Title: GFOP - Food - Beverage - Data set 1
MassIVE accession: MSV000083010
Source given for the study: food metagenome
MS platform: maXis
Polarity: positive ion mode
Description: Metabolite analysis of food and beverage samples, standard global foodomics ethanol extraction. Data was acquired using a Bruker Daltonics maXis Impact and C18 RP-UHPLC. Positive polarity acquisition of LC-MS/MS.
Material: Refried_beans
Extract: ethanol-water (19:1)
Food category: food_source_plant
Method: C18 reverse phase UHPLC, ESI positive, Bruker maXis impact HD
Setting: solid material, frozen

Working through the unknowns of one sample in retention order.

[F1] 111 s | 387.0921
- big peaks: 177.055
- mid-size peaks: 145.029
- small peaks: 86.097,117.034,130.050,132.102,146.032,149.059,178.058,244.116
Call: Tentatively O-Feruloylgalactaric acid, COc1cc(C=CC(=O)OC(C(=O)O)C(O)C(O)C(O)C(=O)O)ccc1O (C16H18O11, [M+H]+). This ion alone may not settle the call. Confidence 0.53.
Annotated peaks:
117.034 C8H5O+
145.029 C9H5O2+
149.059 C9H9O2+
177.055 C10H9O3+

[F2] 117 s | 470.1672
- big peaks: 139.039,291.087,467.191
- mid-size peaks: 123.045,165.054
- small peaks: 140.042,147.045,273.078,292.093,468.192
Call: Tentatively Catechin 7-O-glucopyranoside, OCC1OC(Oc2cc(O)c3c(c2)OC(c2ccc(O)c(O)c2)C(O)C3)C(O)C(O)C1O or a related isomer (C21H24O11, [M+NH4]+). Confidence 0.53.
Annotated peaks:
123.045 C7H7O2+
139.039 C7H7O3+
147.045 C9H7O2+
165.054 C9H9O3+
291.087 C15H15O6+
Possible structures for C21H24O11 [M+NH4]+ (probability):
21% Catechin 7-O-glucopyranoside, OCC1OC(Oc2cc(O)c3c(c2)OC(c2ccc(O)c(O)c2)C(O)C3)C(O)C(O)C1O
11% Catechin 3-O-glucose, OCC1OC(OC2Cc3c(O)cc(O)cc3OC2c2ccc(O)c(O)c2)C(O)C(O)C1O
10% Catechin-5-O-glucoside, OCC1OC(Oc2cc(O)cc3c2CC(O)C(c2ccc(O)c(O)c2)O3)C(O)C(O)C1O
4% Catechin 3'-glucoside, OCC1OC(Oc2cc(C3Oc4cc(O)cc(O)c4CC3O)ccc2O)C(O)C(O)C1O
4% Catechin 4'-O-glucopyranoside, OCC1OC(Oc2ccc(C3Oc4cc(O)cc(O)c4CC3O)cc2O)C(O)C(O)C1O
50% none of these

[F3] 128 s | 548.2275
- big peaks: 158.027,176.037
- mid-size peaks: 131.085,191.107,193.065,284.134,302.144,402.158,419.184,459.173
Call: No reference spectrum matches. No confident formula. Mass differences fit C5H7NO3 to 419.184. Fragments with one fitting formula: 131.085 C10H11+.

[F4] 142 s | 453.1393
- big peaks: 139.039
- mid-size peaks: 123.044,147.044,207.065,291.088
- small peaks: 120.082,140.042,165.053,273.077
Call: Tentatively Catechin 7-O-glucopyranoside, OCC1OC(Oc2cc(O)c3c(c2)OC(c2ccc(O)c(O)c2)C(O)C3)C(O)C(O)C1O or a related isomer (C21H24O11, [M+H]+). Class: Flavonoids. Confidence 0.53.
Annotated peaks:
123.044 C7H7O2+
139.039 C7H7O3+
147.044 C9H7O2+
207.065 C11H11O4+
291.088 C15H15O6+
Possible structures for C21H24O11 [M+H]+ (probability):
31% Catechin 7-O-glucopyranoside, OCC1OC(Oc2cc(O)c3c(c2)OC(c2ccc(O)c(O)c2)C(O)C3)C(O)C(O)C1O
17% Catechin-5-O-glucoside, OCC1OC(Oc2cc(O)cc3c2CC(O)C(c2ccc(O)c(O)c2)O3)C(O)C(O)C1O
7% Catechin 4'-O-glucopyranoside, OCC1OC(Oc2ccc(C3Oc4cc(O)cc(O)c4CC3O)cc2O)C(O)C(O)C1O
5% Catechin 3'-glucoside, OCC1OC(Oc2cc(C3Oc4cc(O)cc(O)c4CC3O)ccc2O)C(O)C(O)C1O
40% none of these

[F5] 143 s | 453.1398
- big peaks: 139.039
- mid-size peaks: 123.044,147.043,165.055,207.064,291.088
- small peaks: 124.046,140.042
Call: Tentatively Catechin 7-O-glucopyranoside, OCC1OC(Oc2cc(O)c3c(c2)OC(c2ccc(O)c(O)c2)C(O)C3)C(O)C(O)C1O or a related isomer (C21H24O11, [M+H]+). Confidence 0.53.
Annotated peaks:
123.044 C7H7O2+
139.039 C7H7O3+
147.043 C9H7O2+
165.055 C9H9O3+
207.064 C11H11O4+
Possible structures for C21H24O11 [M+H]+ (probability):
31% Catechin 7-O-glucopyranoside, OCC1OC(Oc2cc(O)c3c(c2)OC(c2ccc(O)c(O)c2)C(O)C3)C(O)C(O)C1O
17% Catechin-5-O-glucoside, OCC1OC(Oc2cc(O)cc3c2CC(O)C(c2ccc(O)c(O)c2)O3)C(O)C(O)C1O
7% Catechin 4'-O-glucopyranoside, OCC1OC(Oc2ccc(C3Oc4cc(O)cc(O)c4CC3O)cc2O)C(O)C(O)C1O
5% Catechin 3'-glucoside, OCC1OC(Oc2cc(C3Oc4cc(O)cc(O)c4CC3O)ccc2O)C(O)C(O)C1O
40% none of these

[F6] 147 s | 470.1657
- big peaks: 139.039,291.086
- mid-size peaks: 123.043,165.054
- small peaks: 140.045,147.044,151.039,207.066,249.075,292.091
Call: Tentatively Catechin 7-O-glucopyranoside, OCC1OC(Oc2cc(O)c3c(c2)OC(c2ccc(O)c(O)c2)C(O)C3)C(O)C(O)C1O or a related isomer (C21H24O11, [M+NH4]+). Confidence 0.53.
Annotated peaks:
123.043 C7H7O2+
139.039 C7H7O3+
147.044 C9H7O2+
151.039 C8H7O3+
165.054 C9H9O3+
291.086 C15H15O6+
Possible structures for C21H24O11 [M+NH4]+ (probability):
22% Catechin 7-O-glucopyranoside, OCC1OC(Oc2cc(O)c3c(c2)OC(c2ccc(O)c(O)c2)C(O)C3)C(O)C(O)C1O
11% Catechin 3-O-glucose, OCC1OC(OC2Cc3c(O)cc(O)cc3OC2c2ccc(O)c(O)c2)C(O)C(O)C1O
10% Catechin-5-O-glucoside, OCC1OC(Oc2cc(O)cc3c2CC(O)C(c2ccc(O)c(O)c2)O3)C(O)C(O)C1O
4% Catechin 3'-glucoside, OCC1OC(Oc2cc(C3Oc4cc(O)cc(O)c4CC3O)ccc2O)C(O)C(O)C1O
4% Catechin 4'-O-glucopyranoside, OCC1OC(Oc2ccc(C3Oc4cc(O)cc(O)c4CC3O)cc2O)C(O)C(O)C1O
49% none of these

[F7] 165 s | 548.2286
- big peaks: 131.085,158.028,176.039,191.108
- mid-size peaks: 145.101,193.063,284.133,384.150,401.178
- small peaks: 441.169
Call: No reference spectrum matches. No confident formula. Fragments with one fitting formula: 145.101 C11H13+, 131.085 C10H11+.

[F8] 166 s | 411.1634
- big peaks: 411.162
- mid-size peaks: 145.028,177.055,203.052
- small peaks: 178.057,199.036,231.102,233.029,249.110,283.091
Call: Ion formula probably C18H28NaO9+. Confidence 0.70.
Annotated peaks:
145.028 C9H5O2+
177.055 C10H9O3+
203.052 C6H12NaO6+
233.029 C8H9O8+
249.110 C12H18NaO4+
411.162 C18H28NaO9+ (precursor)

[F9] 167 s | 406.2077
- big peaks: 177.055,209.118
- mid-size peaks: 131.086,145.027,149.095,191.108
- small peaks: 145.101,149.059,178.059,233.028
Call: The ion is C18H32NO9+. This scan alone may not settle the call.

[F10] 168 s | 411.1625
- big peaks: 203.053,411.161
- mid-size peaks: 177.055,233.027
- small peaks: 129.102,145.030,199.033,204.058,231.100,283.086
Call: Ion formula probably C18H28NaO9+. Confidence 0.70.
Annotated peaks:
177.055 C10H9O3+
203.053 C6H12NaO6+
231.100 C12H16NaO3+
233.027 C6H10NaO8+
411.161 C18H28NaO9+ (precursor)

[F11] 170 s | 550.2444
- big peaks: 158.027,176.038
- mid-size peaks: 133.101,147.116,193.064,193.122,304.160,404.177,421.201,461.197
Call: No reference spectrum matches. No confident formula. Mass differences fit C5H7NO3 to 421.201. Fragments with one fitting formula: 133.101 C10H13+.

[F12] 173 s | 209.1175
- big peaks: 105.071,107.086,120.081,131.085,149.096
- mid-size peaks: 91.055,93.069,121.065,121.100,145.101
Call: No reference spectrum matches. No confident formula. Mass differences fit C2H4O2 to 149.096, CH2O2 + H2O to 145.101. Fragments with one fitting formula: 145.101 C11H13+, 131.085 C10H11+, 121.065 C8H9O+, 107.086 C8H11+, 105.071 C8H9+, 93.069 C7H9+.

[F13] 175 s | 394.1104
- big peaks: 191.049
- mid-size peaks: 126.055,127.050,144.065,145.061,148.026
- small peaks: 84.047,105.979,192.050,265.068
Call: Ion formula probably C14H24N3O6S2+. Confidence 0.67.
Annotated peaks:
105.979 C2H4NS2+
126.055 C6H8NO2+
127.050 C5H7N2O2+
144.065 C6H10NO3+
145.061 C5H9N2O3+
148.026 C5H10NS2+
265.068 C9H17N2O3S2+
Possible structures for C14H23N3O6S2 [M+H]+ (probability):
13% C=CCSSCC(NC(=O)CCC(N)C(=O)O)C(=O)NC(C)C(=O)O (in silico)
87% none of these

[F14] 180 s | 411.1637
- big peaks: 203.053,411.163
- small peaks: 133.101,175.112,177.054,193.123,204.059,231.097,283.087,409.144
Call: Ion C18H28NaO9+, likely [M+Na]+ of C18H28O9; structure open. This scan alone may not settle the call. Confidence 0.85.
Annotated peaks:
133.101 C10H13+
175.112 C12H15O+
177.054 C10H9O3+
193.123 C12H17O2+
203.053 C6H12NaO6+
411.163 C18H28NaO9+ (precursor)
Possible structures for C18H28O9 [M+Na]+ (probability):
8% beta-Glucopyranosyl-11-hydroxyjasmonic acid, CC(C=CCC1C(=O)CCC1CC(=O)O)OC1OC(CO)C(O)C(O)C1O
6% CC=CC(CC1C(=O)CCC1CC(=O)O)OC1OC(CO)C(O)C(O)C1O
86% none of these

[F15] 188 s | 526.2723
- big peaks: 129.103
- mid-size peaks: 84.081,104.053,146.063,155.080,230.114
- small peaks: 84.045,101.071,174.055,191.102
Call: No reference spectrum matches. No confident formula. Fragments with one fitting formula: 129.103 C6H13N2O+, 101.071 C4H9N2O+, 84.081 C5H10N+, 84.045 C4H6NO+. Often a marker: 84.081 (lysine or pipecolate immonium); isomers are possible.

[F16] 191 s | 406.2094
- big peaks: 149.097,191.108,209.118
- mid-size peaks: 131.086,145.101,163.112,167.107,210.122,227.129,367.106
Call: Likely 12:4+3O fatty acyl hexoside, O=C(O)CC1CCC(=O)C1CC=CCCOC1OC(CO)C(O)C(O)C1O or a close isomer (C18H28O9, [M+NH4]+). Confidence 0.70.
Annotated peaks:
131.086 C10H11+
145.101 C11H13+
149.097 C10H13O+
163.112 C11H15O+
167.107 C10H15O2+
209.118 C12H17O3+
227.129 C12H19O4+
Possible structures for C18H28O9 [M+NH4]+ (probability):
33% 12:4+3O fatty acyl hexoside, O=C(O)CC1CCC(=O)C1CC=CCCOC1OC(CO)C(O)C(O)C1O
9% beta-Glucopyranosyl-11-hydroxyjasmonic acid, CC(C=CCC1C(=O)CCC1CC(=O)O)OC1OC(CO)C(O)C(O)C1O
6% O=C(O)CC1CCC(=O)C1CC=CCCOC1C(CO)OC(O)C(O)C1O
3% CC(C=CCC1C(=O)CCC1CC(=O)O)OC1(O)C(CO)OCC(O)C1O
49% none of these

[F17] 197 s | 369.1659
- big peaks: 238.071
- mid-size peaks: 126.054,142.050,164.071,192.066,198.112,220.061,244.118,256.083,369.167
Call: Ion C17H25N2O7+, likely [M+H]+ of C17H24N2O7; structure open. Confidence 0.86.
Annotated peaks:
126.054 C6H8NO2+
142.050 C6H8NO3+
164.071 C9H10NO2+
192.066 C10H10NO3+
198.112 C10H16NO3+
220.061 C11H10NO4+
238.071 C11H12NO5+
244.118 C11H18NO5+
369.167 C17H25N2O7+ (precursor)

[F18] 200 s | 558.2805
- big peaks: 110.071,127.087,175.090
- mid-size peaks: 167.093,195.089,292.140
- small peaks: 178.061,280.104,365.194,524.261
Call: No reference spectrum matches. No confident formula. Fragments with one fitting formula: 167.093 C7H11N4O+, 127.087 C6H11N2O+, 110.071 C5H8N3+. Often a marker: 110.071 (histidine immonium); isomers are possible.

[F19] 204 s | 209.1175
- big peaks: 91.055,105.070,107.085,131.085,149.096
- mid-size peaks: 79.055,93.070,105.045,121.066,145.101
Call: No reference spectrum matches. No confident formula. Mass differences fit C2H4O2 to 149.096, CH2O2 + H2O to 145.101. Fragments with one fitting formula: 145.101 C11H13+, 107.085 C8H11+, 105.070 C8H9+, 93.070 C7H9+, 91.055 C7H7+, 79.055 C6H7+. Often a marker: 91.055 (benzyl or tropylium); isomers are possible.

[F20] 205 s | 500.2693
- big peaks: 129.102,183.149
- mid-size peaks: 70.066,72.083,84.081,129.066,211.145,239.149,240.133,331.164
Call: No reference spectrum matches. No confident formula. Fragments with one fitting formula: 129.066 C5H9N2O2+, 84.081 C5H10N+, 70.066 C4H8N+. Often a marker: 84.081 (lysine or pipecolate immonium), 70.066 (proline immonium); isomers are possible.

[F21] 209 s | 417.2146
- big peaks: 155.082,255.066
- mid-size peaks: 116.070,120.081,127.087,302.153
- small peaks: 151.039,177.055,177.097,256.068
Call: Ion C21H29N4O5+, likely [M+H]+ of C21H28N4O5; structure open. This scan alone may not settle the call. Confidence 0.88.
Annotated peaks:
116.070 C5H10NO2+
120.081 C8H10N+
127.087 C6H11N2O+
151.039 C8H7O3+
155.082 C7H11N2O2+
177.055 C10H9O3+
255.066 C15H11O4+
302.153 C19H18N4+•
Possible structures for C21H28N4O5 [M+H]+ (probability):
17% NCC(=O)N1CCCC1C(=O)NC(Cc1ccccc1)C(=O)N1CCCC1C(=O)O (in silico)
83% none of these

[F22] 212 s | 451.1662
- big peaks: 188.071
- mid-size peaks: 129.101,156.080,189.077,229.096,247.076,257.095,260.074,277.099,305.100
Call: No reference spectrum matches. No confident formula.

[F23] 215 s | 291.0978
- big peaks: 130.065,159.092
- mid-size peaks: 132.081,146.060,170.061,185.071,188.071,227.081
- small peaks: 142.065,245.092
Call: Tentatively Malonyltryptophan, O=C(O)CC(=O)NC(Cc1c[nH]c2ccccc12)C(=O)O (C14H14N2O5, [M+H]+). Class: Carboxylic acids and derivatives. Confidence 0.67.
Annotated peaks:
130.065 C9H8N+
132.081 C9H10N+
142.065 C10H8N+
146.060 C9H8NO+
159.092 C10H11N2+
170.061 C11H8NO+
185.071 C11H9N2O+
188.071 C11H10NO2+
227.081 C13H11N2O2+ (CH2O2 + H2O lost)
245.092 C13H13N2O3+ (CH2O2 lost)
Possible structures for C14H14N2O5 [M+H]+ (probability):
67% Malonyltryptophan, O=C(O)CC(=O)NC(Cc1c[nH]c2ccccc12)C(=O)O
33% none of these

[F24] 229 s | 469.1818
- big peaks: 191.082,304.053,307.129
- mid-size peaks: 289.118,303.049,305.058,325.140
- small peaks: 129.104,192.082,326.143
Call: Ion formula probably C21H29N2O10+. This scan alone may not settle the call. Confidence 0.83.
Annotated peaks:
191.082 C10H11N2O2+
289.118 C15H17N2O4+
304.053 C10H12N2O9+•
307.129 C15H19N2O5+
325.140 C15H21N2O6+

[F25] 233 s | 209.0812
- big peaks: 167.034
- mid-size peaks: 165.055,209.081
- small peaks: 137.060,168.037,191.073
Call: Ion C11H13O4+, likely [M+H]+ of C11H12O4; structure open. Confidence 0.79.
Annotated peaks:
137.060 C8H9O2+ (C3H4O2 lost)
165.055 C9H9O3+ (C2H4O lost)
167.034 C8H7O4+ (C3H6 lost)
209.081 C11H13O4+ (precursor)
Possible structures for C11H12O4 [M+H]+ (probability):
21% 5-hydroxy-7-methoxy-2-methyl-2,3-dihydrochromen-4-one, COc1cc(O)c2c(c1)OC(C)CC2=O
79% none of these

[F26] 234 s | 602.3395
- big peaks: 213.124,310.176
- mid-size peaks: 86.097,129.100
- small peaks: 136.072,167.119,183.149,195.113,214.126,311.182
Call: Ion formula probably C27H48N5O10+. This scan alone may not settle the call. Confidence 0.72.
Annotated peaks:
86.097 C5H12N+
136.072 C3H10N3O3+
167.119 C9H15N2O+
183.149 C10H19N2O+
195.113 C10H15N2O2+
213.124 C10H17N2O3+
310.176 C15H24N3O4+

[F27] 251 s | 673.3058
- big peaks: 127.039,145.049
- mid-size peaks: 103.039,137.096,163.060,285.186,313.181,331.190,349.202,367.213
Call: Ion C32H49O15+, likely [M+H]+ of C32H48O15; structure open. Confidence 0.81.
Annotated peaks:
103.039 C4H7O3+
127.039 C6H7O3+
137.096 C9H13O+
145.049 C6H9O4+
163.060 C6H11O5+
285.186 C19H25O2+
313.181 C20H25O3+
331.190 C20H27O4+
349.202 C20H29O5+
367.213 C20H31O6+

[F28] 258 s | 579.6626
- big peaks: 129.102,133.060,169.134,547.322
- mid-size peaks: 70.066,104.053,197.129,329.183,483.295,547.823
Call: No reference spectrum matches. No confident formula. Fragments with one fitting formula: 169.134 C9H17N2O+.

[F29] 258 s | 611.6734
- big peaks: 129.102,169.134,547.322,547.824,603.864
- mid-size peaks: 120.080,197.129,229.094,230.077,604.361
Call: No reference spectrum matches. No confident formula. Fragments with one fitting formula: 169.134 C9H17N2O+, 129.102 C6H13N2O+, 120.080 C8H10N+. Often a marker: 120.080 (phenylalanine immonium); isomers are possible.

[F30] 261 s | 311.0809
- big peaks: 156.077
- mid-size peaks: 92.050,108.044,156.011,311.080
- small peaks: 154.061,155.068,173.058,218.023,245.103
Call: [M+H]+ of C12H14N4O4S, probably Sulfadimethoxine, COc1cc(NS(=O)(=O)c2ccc(N)cc2)nc(OC)n1. Confidence 0.79.
Annotated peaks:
92.050 C6H6N+ (piece *c1ccc(N)cc1)
108.044 C6H6NO+
154.061 C6H8N3O2+ (piece *Nc1cc(OC)nc(OC)n1)
156.011 C6H6NO2S+ (piece *S(=O)(=O)c1ccc(N)cc1)
156.077 C6H10N3O2+ (piece *Nc1cc(OC)nc(OC)n1)
218.023 C6H8N3O4S+ (piece *S(=O)(=O)Nc1cc(OC)nc(OC)n1)
245.103 C12H13N4O2+ (H2O2S lost)
311.080 C12H15N4O4S+ (precursor)
Possible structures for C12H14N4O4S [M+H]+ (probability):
79% Sulfadimethoxine, COc1cc(NS(=O)(=O)c2ccc(N)cc2)nc(OC)n1
9% sulphamoprine, COc1cc(OC)nc(NS(=O)(=O)c2ccc(N)cc2)n1
5% Sulfadoxine, COc1ncnc(NS(=O)(=O)c2ccc(N)cc2)c1OC
7% none of these

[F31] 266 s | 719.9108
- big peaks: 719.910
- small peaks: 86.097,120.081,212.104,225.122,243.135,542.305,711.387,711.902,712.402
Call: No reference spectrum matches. No confident formula. Fragments with one fitting formula: 120.081 C8H10N+, 86.097 C5H12N+. Often a marker: 120.081 (phenylalanine immonium), 86.097 (leucine or isoleucine immonium); isomers are possible.

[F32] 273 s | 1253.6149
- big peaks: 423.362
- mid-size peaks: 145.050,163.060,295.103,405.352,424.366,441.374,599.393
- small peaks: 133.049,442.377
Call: Tentatively CC1(C)CC(OC2OCC(O)C(O)C2OC2OC(CO)C(O)C(O)C2O)C2(C)CCC3(C)C(=CCC4C5(C)CCC(OC6OC(C(=O)O)C(O)C(O)C6OC6OC(CO)C(O)C(O)C6OC6OC(CO)C(O)C(O)C6O)C(C)(CO)C5CCC43C)C2C1 or a related isomer (C59H96O28, [M+H]+). Confidence 0.51.
Annotated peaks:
133.049 C5H9O4+
145.050 C6H9O4+
163.060 C6H11O5+
295.103 C11H19O9+
405.352 C30H45+
423.362 C30H47O+
441.374 C30H49O2+

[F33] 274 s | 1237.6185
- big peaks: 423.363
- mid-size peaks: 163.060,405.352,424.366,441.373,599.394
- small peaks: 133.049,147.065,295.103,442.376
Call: Tentatively CC1OC(OC2C(OC3C(OC4CCC5(C)C(CCC6(C)C5CC=C5C7CC(C)(C)CC(OC8OCC(O)C(O)C8OC8OC(CO)C(O)C(O)C8O)C7(C)CCC56C)C4(C)CO)OC(C(=O)O)C(O)C3O)OC(CO)C(O)C2O)C(O)C(O)C1O or a related isomer (C59H96O27, [M+H]+). Confidence 0.52.
Annotated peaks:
133.049 C5H9O4+
147.065 C6H11O4+
163.060 C6H11O5+
295.103 C11H19O9+
405.352 C30H45+
423.363 C30H47O+
441.373 C30H49O2+
Possible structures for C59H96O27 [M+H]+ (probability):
7% CC1OC(OC2C(OC3C(C(=O)O)OC(OC4CCC5(C)C(CCC6(C)C5CCC57OCC8(CCC(C)(C)CC85)C(O)CC67C)C4(C)C)C(OC4OC(CO)C(OC5OC(CO)C(O)C5O)C(O)C4O)C3O)OC(CO)C(O)C2O)C(O)C(O)C1O
6% CC1OC(OC2C(OC3C(O)C(C(=O)O)OC(OC4CCC5(C)C(CCC6(C)C5CCC57OCC8(CCC(C)(C)CC85)C(O)CC67C)C4(C)C)C3OC3OC(CO)C(OC4OCC(O)C(O)C4O)C(O)C3O)OC(CO)C(O)C2O)C(O)C(O)C1O
4% CC1OC(OC2C(OC3C(OC4CCC5(C)C(CCC6(C)C5CC=C5C7CC(C)(C)CC(OC8OCC(O)C(O)C8OC8OC(CO)C(O)C(O)C8O)C7(C)CCC56C)C4(C)CO)OC(C(=O)O)C(O)C3O)OC(CO)C(O)C2O)C(O)C(O)C1O
83% none of these

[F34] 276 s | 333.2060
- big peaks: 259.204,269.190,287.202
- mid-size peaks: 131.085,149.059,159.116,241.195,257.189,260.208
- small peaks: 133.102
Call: Ion C20H29O4+, likely [M+H]+ of C20H28O4; structure open.
